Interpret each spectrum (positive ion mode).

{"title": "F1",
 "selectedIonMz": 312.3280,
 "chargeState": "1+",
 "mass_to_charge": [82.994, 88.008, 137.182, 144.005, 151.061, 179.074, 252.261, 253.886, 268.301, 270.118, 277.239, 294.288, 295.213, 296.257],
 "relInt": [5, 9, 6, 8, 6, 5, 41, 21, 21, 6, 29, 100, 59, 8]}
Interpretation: Ion formula C20H42NO+; adduct and structure open. A better scan would help confirm this. Some main peaks are unassigned, so the spectrum may be mixed. It comes off at 29.8 min.

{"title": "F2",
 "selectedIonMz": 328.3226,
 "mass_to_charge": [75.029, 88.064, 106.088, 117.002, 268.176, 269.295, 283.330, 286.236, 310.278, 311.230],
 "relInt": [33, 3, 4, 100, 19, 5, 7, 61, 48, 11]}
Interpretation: Best ion formula, uncertain: C20H42NO2+. Some main peaks are unassigned, so the spectrum may be mixed. It comes off at 29.6 min.

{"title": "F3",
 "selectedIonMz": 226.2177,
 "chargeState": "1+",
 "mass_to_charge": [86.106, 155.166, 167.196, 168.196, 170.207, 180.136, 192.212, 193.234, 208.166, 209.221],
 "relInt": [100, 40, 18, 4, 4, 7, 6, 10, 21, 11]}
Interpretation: Best ion formula, uncertain: C14H28NO+. A better scan would help confirm this. Some main peaks are unassigned, so the spectrum may be mixed. It comes off at 29.7 min.

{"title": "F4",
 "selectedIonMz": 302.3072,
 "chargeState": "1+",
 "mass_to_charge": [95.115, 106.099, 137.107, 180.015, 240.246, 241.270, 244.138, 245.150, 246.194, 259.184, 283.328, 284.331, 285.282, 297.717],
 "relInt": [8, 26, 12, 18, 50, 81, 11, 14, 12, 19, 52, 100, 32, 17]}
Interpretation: Ion formula C18H40NO2+; adduct and structure open. Some main peaks are unassigned, so the spectrum may be mixed. It comes off at 29.8 min.

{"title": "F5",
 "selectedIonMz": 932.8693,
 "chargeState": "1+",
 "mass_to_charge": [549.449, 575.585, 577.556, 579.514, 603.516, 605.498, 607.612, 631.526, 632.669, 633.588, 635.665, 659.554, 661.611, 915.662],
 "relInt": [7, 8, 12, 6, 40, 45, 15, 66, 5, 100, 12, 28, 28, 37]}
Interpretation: Ion formula C59H114NO6+; adduct and structure open. It comes off at 29.2 min.

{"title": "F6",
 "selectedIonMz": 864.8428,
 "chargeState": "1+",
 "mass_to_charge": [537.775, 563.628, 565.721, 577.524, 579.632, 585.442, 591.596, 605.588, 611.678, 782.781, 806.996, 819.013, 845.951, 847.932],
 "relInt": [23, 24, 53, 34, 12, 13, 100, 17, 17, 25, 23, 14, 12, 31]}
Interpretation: Best ion formula, uncertain: C55H110NO5+. It comes off at 29.5 min.

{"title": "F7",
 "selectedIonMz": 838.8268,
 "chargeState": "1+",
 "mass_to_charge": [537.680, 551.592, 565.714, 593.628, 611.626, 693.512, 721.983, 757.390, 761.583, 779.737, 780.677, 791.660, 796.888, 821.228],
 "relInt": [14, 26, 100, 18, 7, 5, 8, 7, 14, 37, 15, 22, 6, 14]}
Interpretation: Best ion formula, uncertain: C53H108NO5+. A better scan would help confirm this. It comes off at 29.5 min.

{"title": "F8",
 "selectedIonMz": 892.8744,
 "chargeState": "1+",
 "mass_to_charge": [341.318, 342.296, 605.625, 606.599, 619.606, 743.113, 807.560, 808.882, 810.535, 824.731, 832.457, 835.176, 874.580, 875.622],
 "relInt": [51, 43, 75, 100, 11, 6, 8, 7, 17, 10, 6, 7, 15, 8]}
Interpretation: Best ion formula, uncertain: C57H114NO5+. It comes off at 30.0 min.
Assigned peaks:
619.606 = C41H79O3+
605.625 = C41H81O2+

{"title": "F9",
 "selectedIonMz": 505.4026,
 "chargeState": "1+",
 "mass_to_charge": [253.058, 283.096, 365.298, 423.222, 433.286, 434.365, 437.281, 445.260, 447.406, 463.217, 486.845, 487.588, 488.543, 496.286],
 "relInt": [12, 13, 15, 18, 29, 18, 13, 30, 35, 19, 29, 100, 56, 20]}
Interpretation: Best ion formula, uncertain: C30H53N2O4+. A better scan would help confirm this. Some main peaks are unassigned, so the spectrum may be mixed. It comes off at 29.3 min.

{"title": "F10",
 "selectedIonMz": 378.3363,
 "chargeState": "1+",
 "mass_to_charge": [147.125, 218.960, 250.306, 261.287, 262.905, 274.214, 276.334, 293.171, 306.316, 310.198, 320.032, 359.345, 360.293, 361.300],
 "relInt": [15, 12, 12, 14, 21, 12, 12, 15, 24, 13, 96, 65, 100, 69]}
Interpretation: Ion formula C22H45NNaO2+; adduct and structure open. This ion alone may not settle the call. Some main peaks are unassigned, so the spectrum may be mixed. It comes off at 29.6 min.

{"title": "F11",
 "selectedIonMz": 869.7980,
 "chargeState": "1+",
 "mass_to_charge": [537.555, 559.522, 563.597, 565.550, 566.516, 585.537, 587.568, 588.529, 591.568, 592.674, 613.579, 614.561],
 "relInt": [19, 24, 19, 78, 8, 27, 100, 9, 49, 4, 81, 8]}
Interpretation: Best ion formula, uncertain: C55H106NaO5+. This ion alone may not settle the call. It comes off at 29.4 min.

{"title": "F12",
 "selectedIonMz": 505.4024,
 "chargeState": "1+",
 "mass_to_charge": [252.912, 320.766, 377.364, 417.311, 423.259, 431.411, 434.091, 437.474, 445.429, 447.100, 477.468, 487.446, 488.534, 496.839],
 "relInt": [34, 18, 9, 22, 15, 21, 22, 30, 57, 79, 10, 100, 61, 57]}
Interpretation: Best ion formula, uncertain: C30H53N2O4+. A better scan would help confirm this. Some main peaks are unassigned, so the spectrum may be mixed. It comes off at 29.7 min.

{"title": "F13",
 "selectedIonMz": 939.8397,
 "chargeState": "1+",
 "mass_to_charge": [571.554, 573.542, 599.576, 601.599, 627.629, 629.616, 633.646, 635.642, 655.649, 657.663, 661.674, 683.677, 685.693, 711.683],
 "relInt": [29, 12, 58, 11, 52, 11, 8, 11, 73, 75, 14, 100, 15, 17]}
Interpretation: Best ion formula, uncertain: C59H112NaO6+. A better scan would help confirm this. It comes off at 29.6 min.

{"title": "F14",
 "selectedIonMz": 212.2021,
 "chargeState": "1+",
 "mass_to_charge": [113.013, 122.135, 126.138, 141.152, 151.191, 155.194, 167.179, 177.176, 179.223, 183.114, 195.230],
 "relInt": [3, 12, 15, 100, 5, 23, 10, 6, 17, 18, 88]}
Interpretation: Ion formula C13H26NO+; adduct and structure open. Some main peaks are unassigned, so the spectrum may be mixed. It comes off at 29.2 min.

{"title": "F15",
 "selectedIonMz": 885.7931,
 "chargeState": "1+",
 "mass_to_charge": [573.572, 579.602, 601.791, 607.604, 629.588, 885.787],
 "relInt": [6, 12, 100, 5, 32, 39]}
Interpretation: Ion formula C55H106NaO6+; adduct and structure open. A better scan would help confirm this. Some main peaks are unassigned, so the spectrum may be mixed. It comes off at 29.2 min.

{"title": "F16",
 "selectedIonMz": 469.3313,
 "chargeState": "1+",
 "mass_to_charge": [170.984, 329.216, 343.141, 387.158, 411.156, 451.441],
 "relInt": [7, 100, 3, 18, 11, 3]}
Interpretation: Best ion formula, uncertain: C28H46NaO4+. A better scan would help confirm this. Some main peaks are unassigned, so the spectrum may be mixed. It comes off at 30.1 min.

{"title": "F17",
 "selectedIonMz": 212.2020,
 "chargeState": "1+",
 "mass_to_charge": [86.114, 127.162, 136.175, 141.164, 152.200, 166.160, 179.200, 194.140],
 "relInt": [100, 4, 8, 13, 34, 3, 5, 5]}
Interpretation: Best ion formula, uncertain: C13H26NO+. Some main peaks are unassigned, so the spectrum may be mixed. It comes off at 29.7 min.

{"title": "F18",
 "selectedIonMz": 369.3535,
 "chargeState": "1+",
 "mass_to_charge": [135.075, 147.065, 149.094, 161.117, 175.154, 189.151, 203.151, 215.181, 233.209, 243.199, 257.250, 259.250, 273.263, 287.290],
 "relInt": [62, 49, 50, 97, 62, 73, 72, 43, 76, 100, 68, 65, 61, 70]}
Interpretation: Ion formula C27H45+; adduct and structure open. A better scan would help confirm this. Some main peaks are unassigned, so the spectrum may be mixed. It comes off at 29.2 min.

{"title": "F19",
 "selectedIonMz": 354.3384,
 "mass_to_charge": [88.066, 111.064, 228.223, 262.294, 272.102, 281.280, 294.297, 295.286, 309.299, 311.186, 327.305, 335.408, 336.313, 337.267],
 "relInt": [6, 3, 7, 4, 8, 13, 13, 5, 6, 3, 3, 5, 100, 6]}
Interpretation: Best ion formula, uncertain: C22H44NO2+. Some main peaks are unassigned, so the spectrum may be mixed. It comes off at 29.3 min.

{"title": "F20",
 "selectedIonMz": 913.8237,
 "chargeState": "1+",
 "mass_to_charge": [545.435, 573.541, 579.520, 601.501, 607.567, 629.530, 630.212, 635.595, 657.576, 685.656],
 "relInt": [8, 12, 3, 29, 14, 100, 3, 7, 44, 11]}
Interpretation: Ion formula C57H110NaO6+; adduct and structure open. A better scan would help confirm this. It comes off at 29.7 min.

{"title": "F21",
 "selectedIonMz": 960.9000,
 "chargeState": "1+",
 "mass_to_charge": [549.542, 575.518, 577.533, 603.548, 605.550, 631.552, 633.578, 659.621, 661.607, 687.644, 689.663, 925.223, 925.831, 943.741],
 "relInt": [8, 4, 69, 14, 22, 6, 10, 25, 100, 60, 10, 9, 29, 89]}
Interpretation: Ion formula C61H118NO6+; adduct and structure open. It comes off at 29.5 min.

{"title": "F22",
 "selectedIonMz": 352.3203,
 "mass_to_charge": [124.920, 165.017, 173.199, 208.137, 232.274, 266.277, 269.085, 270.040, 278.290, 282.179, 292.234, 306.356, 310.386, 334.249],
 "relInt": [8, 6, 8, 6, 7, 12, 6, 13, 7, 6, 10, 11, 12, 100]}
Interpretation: Best ion formula, uncertain: C20H43NNaO2+. This ion alone may not settle the call. Some main peaks are unassigned, so the spectrum may be mixed. It comes off at 29.7 min.

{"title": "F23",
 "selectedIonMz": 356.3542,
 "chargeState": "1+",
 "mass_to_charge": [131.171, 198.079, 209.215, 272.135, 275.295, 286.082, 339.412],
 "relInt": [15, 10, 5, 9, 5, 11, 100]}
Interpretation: Ion formula C22H46NO2+; adduct and structure open. Some main peaks are unassigned, so the spectrum may be mixed. It comes off at 29.3 min.

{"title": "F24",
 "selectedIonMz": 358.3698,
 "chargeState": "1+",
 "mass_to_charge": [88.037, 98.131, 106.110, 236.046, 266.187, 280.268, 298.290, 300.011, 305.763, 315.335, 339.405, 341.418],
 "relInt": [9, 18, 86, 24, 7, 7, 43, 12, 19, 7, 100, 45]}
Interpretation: Ion formula C22H48NO2+; adduct and structure open. It comes off at 29.9 min.

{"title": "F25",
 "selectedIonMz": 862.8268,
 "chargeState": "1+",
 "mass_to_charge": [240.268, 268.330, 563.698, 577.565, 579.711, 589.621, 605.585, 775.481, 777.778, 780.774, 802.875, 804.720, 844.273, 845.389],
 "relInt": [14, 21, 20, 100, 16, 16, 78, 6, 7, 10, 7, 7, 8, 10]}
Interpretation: Best ion formula, uncertain: C55H108NO5+. A better scan would help confirm this. It comes off at 29.4 min.

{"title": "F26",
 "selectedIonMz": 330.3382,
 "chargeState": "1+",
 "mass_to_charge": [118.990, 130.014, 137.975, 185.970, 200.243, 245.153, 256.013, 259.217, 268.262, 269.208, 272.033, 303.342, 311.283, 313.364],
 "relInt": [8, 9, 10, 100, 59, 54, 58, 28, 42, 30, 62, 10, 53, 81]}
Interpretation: Best ion formula, uncertain: C20H44NO2+. Some main peaks are unassigned, so the spectrum may be mixed. It comes off at 29.6 min.

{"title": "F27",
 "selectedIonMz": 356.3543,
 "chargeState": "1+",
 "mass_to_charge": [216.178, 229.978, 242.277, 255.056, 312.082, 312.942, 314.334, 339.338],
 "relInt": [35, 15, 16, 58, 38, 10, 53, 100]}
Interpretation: Best ion formula, uncertain: C22H46NO2+. Some main peaks are unassigned, so the spectrum may be mixed. It comes off at 29.9 min.

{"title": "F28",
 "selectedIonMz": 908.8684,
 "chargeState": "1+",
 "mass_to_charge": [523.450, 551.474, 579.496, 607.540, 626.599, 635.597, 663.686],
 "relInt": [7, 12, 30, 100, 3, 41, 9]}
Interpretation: Best ion formula, uncertain: C57H114NO6+. Some main peaks are unassigned, so the spectrum may be mixed. It comes off at 29.6 min.

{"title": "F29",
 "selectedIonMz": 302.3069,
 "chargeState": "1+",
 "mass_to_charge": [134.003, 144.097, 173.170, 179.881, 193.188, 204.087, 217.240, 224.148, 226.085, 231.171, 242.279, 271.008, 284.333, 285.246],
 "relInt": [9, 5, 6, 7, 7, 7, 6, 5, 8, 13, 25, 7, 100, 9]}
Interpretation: Ion formula C18H40NO2+; adduct and structure open. Some main peaks are unassigned, so the spectrum may be mixed. It comes off at 29.4 min.

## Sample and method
Source: Homo sapiens
MS platform: LTQ Orbitrap Velos
Study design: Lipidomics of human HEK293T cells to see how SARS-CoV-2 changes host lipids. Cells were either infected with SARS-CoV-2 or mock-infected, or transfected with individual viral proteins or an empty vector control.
This injection: strain: HEK293T; material: cells; treatment: viral protein E plasmid; time: 48 h
Data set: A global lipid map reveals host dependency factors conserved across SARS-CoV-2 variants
